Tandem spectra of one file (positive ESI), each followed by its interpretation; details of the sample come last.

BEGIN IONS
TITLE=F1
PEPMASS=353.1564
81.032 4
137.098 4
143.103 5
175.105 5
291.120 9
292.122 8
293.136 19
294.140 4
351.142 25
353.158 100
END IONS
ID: Best ion formula, uncertain: C16H26NaO7+. Observed at 3.1 min.

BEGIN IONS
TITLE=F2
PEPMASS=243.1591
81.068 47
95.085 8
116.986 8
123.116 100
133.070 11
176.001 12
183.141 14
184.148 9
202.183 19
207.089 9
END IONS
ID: Likely formula C13H22O4 ([M+H]+, ion C13H23O4+). Estimated probability 0.77. Observed at 4.0 min.
Peaks:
  123.116 = C9H15+ (loss of C4H8O4)
  95.085 = C7H11+ (loss of C6H12O4)
  81.068 = C6H9+ (loss of C7H14O4)

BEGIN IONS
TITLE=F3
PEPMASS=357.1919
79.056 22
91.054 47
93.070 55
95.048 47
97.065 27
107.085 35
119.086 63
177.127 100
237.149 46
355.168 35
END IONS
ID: Likely formula C18H28O7 ([M+H]+, ion C18H29O7+). Estimated probability 0.77. Observed at 3.5 min.
Peaks:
  237.149 = C14H21O3+ (loss of C4H8O4)
  177.127 = C12H17O+ (loss of C6H12O6)
  119.086 = C9H11+
  107.085 = C8H11+
  97.065 = C6H9O+
  95.048 = C6H7O+
  93.070 = C7H9+
  91.054 = C7H7+

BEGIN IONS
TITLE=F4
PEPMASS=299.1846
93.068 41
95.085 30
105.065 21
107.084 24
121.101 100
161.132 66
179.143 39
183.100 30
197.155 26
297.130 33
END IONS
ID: Best ion formula, uncertain: C16H27O5+. Estimated probability 0.59. Observed at 3.5 min.
Ranked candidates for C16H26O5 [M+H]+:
  COC1OC(OC(C)=O)C23OCCC2C(C)CCC3C1C (0.20)
  other (0.80)
Peaks:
  183.100 = C10H15O3+ (loss of C6H12O2)
  179.143 = C12H19O+ (loss of C4H8O4)
  161.132 = C12H17+ (loss of C4H10O5)
  121.101 = C9H13+ (loss of C7H14O5)
  107.084 = C8H11+ (loss of C8H16O5)
  95.085 = C7H11+

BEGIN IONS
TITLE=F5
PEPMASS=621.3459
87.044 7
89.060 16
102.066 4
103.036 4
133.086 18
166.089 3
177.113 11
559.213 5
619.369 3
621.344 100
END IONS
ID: Best ion formula, uncertain: C30H53O13+. Estimated probability 0.59. Observed at 3.2 min.
Peaks:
  621.344 = C30H53O13+ (precursor)
  133.086 = C6H13O3+
  89.060 = C4H9O2+
  87.044 = C4H7O2+

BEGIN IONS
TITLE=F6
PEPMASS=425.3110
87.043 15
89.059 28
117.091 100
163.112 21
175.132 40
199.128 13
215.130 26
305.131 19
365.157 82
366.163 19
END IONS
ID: Tentatively PPG (7), CC(O)COC(C)COC(C)COC(C)COC(C)COC(C)COC(C)CO or a related isomer (C21H44O8, [M+H]+). Observed at 3.1 min.

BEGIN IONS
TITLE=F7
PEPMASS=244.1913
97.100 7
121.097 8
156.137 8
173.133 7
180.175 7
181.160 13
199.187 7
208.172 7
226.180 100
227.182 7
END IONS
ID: Tentatively N-Undecanoylglycine, CCCCCCCCCCC(=O)NCC(=O)O or a related isomer (C13H25NO3, [M+H]+). Estimated probability 0.52. Observed at 3.2 min.
Ranked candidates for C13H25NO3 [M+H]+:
  N-Undecanoylglycine, CCCCCCCCCCC(=O)NCC(=O)O (0.52)
  other (0.48)
Peaks:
  226.180 = C13H24NO2+ (loss of H2O)
  180.175 = C12H22N+ (loss of CH2O2 + H2O)
  173.133 = C13H17+ (loss of H9NO3)
  156.137 = C9H18NO+ (loss of C4H8O2)
  97.100 = C7H13+ (loss of C6H13NO3)

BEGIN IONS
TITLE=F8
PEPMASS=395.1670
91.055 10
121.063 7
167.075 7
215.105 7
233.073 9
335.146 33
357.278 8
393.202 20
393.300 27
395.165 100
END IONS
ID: Best ion formula, uncertain: C18H28NaO8+. Observed at 3.6 min.

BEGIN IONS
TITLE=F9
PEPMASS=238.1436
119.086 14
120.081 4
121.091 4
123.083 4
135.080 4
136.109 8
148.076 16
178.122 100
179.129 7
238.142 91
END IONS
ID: Likely formula C13H19NO3 ([M+H]+, ion C13H20NO3+). This scan alone may not settle the call. Estimated probability 0.82. Observed at 3.4 min.
Peaks:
  238.142 = C13H20NO3+ (precursor)
  178.122 = C11H16NO+ (loss of C2H4O2)
  120.081 = C8H10N+ (loss of C5H10O3)
  119.086 = C9H11+ (loss of C4H9NO3)

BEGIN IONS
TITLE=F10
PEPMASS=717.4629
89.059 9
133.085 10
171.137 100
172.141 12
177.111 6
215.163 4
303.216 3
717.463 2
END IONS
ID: [M+H]+ of C34H68O15, probably CCCCCCCC(=O)OCCOCCOCCOCCOCCOCCOCCOCCOCCOCCOCCOCCOCCO. Estimated probability 0.75. Observed at 3.9 min.
Ranked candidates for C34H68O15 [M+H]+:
  CCCCCCCC(=O)OCCOCCOCCOCCOCCOCCOCCOCCOCCOCCOCCOCCOCCO (0.75)
  other (0.25)
Peaks:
  717.463 = C34H69O15+ (precursor)
  177.111 = C8H17O4+ (piece *CCOCCOCCOCCO)
  171.137 = C10H19O2+ (piece *CCOC(=O)CCCCCCC)
  133.085 = C6H13O3+ (piece *CCOCCOCCO)
  89.059 = C4H9O2+ (piece *CCOCCO)

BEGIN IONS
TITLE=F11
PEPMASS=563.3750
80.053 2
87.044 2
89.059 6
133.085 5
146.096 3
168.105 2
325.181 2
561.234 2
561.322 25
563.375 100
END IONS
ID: Small ions: 146.096 C10H12N+, 89.059 C4H9O2+, 87.044 C4H7O2+. Observed at 3.5 min.

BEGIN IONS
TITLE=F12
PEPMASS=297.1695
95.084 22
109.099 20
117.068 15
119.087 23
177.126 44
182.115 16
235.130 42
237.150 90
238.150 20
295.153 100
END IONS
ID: Best ion formula, uncertain: C16H25O5+. This scan alone may not settle the call. Observed at 3.5 min.

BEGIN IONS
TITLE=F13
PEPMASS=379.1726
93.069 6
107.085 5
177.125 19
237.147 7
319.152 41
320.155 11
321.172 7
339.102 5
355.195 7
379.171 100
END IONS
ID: Best ion formula, uncertain: C18H28NaO7+. Estimated probability 0.71. Observed at 3.4 min.
Peaks:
  379.171 = C18H28NaO7+ (precursor)
  319.152 = C18H23O5+ (loss of H5NaO2)
  237.147 = C14H21O3+ (loss of C4H7NaO4)
  177.125 = C12H17O+
  107.085 = C8H11+
  93.069 = C7H9+

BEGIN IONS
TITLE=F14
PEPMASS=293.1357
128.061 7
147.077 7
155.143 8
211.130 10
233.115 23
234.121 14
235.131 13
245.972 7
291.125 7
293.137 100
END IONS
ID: Precursor loses C6H10O4 to 147.077. Small ions: 155.143 C10H19O+. Observed at 3.2 min.

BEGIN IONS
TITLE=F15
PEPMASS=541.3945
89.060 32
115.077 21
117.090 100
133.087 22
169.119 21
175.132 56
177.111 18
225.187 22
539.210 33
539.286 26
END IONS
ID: [M+H]+ of C27H56O10, probably PPG (9), CC(O)COC(C)COC(C)COC(C)COC(C)COC(C)COC(C)COC(C)COC(C)CO. Likely class: Organooxygen compounds. Estimated probability 0.83. Observed at 3.6 min.
Ranked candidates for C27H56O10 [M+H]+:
  PPG (9), CC(O)COC(C)COC(C)COC(C)COC(C)COC(C)COC(C)COC(C)COC(C)CO (0.83)
  other (0.17)
Peaks:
  177.111 = C8H17O4+
  175.132 = C9H19O3+
  117.090 = C6H13O2+
  89.060 = C4H9O2+ (piece *COC(C)CO)

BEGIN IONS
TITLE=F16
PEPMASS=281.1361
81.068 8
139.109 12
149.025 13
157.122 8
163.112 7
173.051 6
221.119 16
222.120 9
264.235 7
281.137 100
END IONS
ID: Small ions: 157.122 C9H17O2+. Observed at 3.2 min.

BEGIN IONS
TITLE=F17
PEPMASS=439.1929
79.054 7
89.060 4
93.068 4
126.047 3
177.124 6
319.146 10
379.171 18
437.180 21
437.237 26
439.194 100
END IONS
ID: The ion is C20H32NaO9+. This scan alone may not settle the call. Observed at 3.4 min.

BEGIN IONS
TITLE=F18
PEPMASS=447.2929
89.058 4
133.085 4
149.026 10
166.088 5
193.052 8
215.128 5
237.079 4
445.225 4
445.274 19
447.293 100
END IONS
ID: The ion is C21H44NaO8+. Another ion of the same compound would help confirm this. Observed at 3.2 min.

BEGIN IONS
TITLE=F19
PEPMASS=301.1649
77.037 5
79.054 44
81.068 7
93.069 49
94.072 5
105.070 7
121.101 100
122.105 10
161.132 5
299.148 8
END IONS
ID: Likely formula C15H24O6 ([M+H]+, ion C15H25O6+). Estimated probability 0.86. Observed at 3.5 min.
Peaks:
  161.132 = C12H17+ (loss of C3H8O6)
  121.101 = C9H13+ (loss of C6H12O6)
  105.070 = C8H9+ (loss of C7H16O6)
  93.069 = C7H9+
  79.054 = C6H7+
  77.037 = C6H5+

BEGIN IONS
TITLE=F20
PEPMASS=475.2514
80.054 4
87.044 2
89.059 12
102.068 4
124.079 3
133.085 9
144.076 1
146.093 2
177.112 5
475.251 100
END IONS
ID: Likely formula C21H40O10 ([M+Na]+, ion C21H40NaO10+). Another ion of the same compound would help confirm this. Estimated probability 0.77. Observed at 3.0 min.
Peaks:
  475.251 = C21H40NaO10+ (precursor)
  177.112 = C8H17O4+
  133.085 = C6H13O3+
  89.059 = C4H9O2+
  87.044 = C4H7O2+

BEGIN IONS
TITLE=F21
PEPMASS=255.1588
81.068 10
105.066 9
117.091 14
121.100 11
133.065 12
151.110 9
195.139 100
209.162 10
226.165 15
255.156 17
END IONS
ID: The ion is C14H23O4+. This scan alone may not settle the call. Observed at 3.4 min.

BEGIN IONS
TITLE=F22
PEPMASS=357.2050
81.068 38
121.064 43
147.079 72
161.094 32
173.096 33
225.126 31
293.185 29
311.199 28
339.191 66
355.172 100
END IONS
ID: Best ion formula, uncertain: C22H29O4+. Observed at 3.2 min.

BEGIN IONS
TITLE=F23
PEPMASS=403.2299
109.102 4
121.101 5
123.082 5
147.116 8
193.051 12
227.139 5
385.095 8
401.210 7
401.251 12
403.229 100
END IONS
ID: Small ions: 147.116 C11H15+, 121.101 C9H13+. Observed at 3.2 min.

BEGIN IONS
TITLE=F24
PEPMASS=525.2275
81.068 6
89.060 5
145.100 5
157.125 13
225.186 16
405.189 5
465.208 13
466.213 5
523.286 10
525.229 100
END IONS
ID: Best ion formula, uncertain: C24H38NaO11+. This scan alone may not settle the call. Observed at 3.5 min.

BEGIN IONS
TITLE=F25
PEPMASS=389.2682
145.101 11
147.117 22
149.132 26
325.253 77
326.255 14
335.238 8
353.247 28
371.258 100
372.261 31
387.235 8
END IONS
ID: Tentatively 3,12-Diketocholanic acid, CC(CCC(=O)O)C1CCC2C3CCC4CC(=O)CCC4(C)C3CC(=O)C12C or a related isomer (C24H36O4, [M+H]+). Estimated probability 0.51. Observed at 4.0 min.
Ranked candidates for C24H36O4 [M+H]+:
  3,12-Diketocholanic acid, CC(CCC(=O)O)C1CCC2C3CCC4CC(=O)CCC4(C)C3CC(=O)C12C (0.32)
  7,12-Dioxo-5beta-cholan-24-oic acid, CC(CCC(=O)O)C1CCC2C3C(=O)CC4CCCCC4(C)C3CC(=O)C12C (0.05)
  other (0.63)
Peaks:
  371.258 = C24H35O3+ (loss of H2O)
  353.247 = C24H33O2+ (loss of 2 H2O)
  325.253 = C23H33O+ (loss of CH2O2 + H2O)
  149.132 = C11H17+
  147.117 = C11H15+
  145.101 = C11H13+

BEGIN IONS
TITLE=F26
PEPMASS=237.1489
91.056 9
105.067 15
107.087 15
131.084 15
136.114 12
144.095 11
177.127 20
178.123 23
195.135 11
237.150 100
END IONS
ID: Precursor loses C2H4O2 to 177.127. Small ions: 131.084 C10H11+. Observed at 3.5 min.

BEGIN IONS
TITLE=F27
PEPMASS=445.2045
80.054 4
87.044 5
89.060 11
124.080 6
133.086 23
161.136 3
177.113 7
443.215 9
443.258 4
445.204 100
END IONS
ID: Small ions: 133.086 C6H13O3+, 89.060 C4H9O2+, 87.044 C4H7O2+. Observed at 2.9 min.

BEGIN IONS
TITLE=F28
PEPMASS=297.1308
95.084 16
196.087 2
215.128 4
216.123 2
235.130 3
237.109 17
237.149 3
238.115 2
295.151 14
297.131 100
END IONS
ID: Best ion formula, uncertain: C13H22NaO6+. Estimated probability 0.83. Observed at 3.3 min.
Ranked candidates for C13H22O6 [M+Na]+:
  4,7-diacetyloxyheptyl acetate, CC(=O)OCCCC(CCCOC(C)=O)OC(C)=O (0.14)
  ethyl (2R,3S)-2,3-diacetyloxyheptanoate, CCCCC(OC(C)=O)C(OC(C)=O)C(=O)OCC (0.05)
  CC(=O)OCCCCC(OC(C)=O)C(C)OC(C)=O (in silico) (0.03)
  other (0.78)
Peaks:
  297.131 = C13H22NaO6+ (precursor)
  237.109 = C11H18NaO4+ (loss of C2H4O2)
  235.130 = C12H20NaO3+ (loss of CH2O3)
  215.128 = C11H19O4+ (loss of C2H3NaO2)
  95.084 = C7H11+

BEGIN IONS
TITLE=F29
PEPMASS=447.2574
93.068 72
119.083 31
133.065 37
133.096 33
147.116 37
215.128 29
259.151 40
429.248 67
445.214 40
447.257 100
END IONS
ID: Best ion formula, uncertain: C22H39O9+. This spectrum alone may not be enough to confirm it. Much of the strong signal is not assigned to this ion. Observed at 3.6 min.

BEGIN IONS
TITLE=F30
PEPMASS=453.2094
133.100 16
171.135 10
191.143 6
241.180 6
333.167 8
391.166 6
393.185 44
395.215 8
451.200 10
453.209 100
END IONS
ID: Best ion formula, uncertain: C21H34NaO9+. Estimated probability 0.82. Observed at 3.6 min.
Peaks:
  453.209 = C21H34NaO9+ (precursor)
  393.185 = C19H30NaO7+ (loss of C2H4O2)
  241.180 = C14H25O3+
  133.100 = C10H13+

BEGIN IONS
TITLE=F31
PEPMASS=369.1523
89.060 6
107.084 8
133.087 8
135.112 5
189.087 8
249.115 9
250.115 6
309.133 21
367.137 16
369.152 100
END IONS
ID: Best ion formula, uncertain: C16H26NaO8+. This scan alone may not settle the call. Observed at 3.1 min.

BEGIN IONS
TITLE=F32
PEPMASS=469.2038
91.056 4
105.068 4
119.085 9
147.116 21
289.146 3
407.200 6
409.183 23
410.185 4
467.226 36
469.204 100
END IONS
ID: Likely formula C21H34O10 ([M+Na]+, ion C21H34NaO10+). This scan alone may not settle the call. Estimated probability 0.78. Observed at 3.7 min.
Peaks:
  469.204 = C21H34NaO10+ (precursor)
  407.200 = C20H32NaO7+ (loss of CH2O3)
  147.116 = C11H15+
  119.085 = C9H11+

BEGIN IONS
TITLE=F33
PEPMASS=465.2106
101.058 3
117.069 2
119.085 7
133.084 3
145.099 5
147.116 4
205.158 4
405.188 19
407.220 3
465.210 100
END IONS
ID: The ion is C22H34NaO9+. This scan alone may not settle the call. Estimated probability 0.91. Observed at 3.6 min.
Peaks:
  465.210 = C22H34NaO9+ (precursor)
  205.158 = C14H21O+
  147.116 = C11H15+
  119.085 = C9H11+
  117.069 = C9H9+
  101.058 = C5H9O2+

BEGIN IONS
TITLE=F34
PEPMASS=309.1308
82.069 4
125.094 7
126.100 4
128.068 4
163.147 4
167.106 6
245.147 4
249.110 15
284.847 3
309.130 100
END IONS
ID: Best ion formula, uncertain: C14H22NaO6+. Observed at 3.4 min.

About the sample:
Source: Homo sapiens
Instrument: maXis
Method: RP C18 LC-MS/MS positive, maXis qTOF
Extract: 90% ethanol
Material: feces (swab extract)
Data set: AMG 500 antibiotics 09222016
